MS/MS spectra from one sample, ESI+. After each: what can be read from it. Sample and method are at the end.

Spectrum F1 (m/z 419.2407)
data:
  67.055: 15  # C5H7+
  81.070: 21  # C6H9+
  91.054: 16  # C7H7+
  93.070: 19  # C7H9+
  95.085: 21  # C7H11+
  105.070: 15  # C8H9+
  119.085: 20  # C9H11+
  131.085: 19
  145.101: 17
  419.240: 100  # C22H36NaO6+ (precursor)
Result: Best ion formula, uncertain: C22H36NaO6+. Estimated probability 0.70. Retention time: 4.4 min.

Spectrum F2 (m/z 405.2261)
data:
  57.034: 10  # C3H5O+
  79.054: 11  # C6H7+
  81.070: 14  # C6H9+
  91.054: 11  # C7H7+
  93.070: 12  # C7H9+
  105.070: 10  # C8H9+
  107.049: 11  # C7H7O+
  109.065: 12  # C7H9O+
  129.054: 22  # C6H9O3+
  405.227: 100  # C23H33O6+ (precursor)
Result: Best ion formula, uncertain: C23H33O6+. Estimated probability 0.66. Retention time: 4.4 min.

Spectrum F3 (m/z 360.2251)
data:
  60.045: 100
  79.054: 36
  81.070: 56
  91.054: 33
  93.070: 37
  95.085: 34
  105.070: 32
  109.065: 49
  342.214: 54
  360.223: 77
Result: Ion formula C22H31O4+; adduct and structure open. The selected precursor is its M+1 isotope peak. Estimated probability 0.96. Retention time: 4.4 min.

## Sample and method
Source given for the study: environmental samples
MS platform: Q Exactive
Preparation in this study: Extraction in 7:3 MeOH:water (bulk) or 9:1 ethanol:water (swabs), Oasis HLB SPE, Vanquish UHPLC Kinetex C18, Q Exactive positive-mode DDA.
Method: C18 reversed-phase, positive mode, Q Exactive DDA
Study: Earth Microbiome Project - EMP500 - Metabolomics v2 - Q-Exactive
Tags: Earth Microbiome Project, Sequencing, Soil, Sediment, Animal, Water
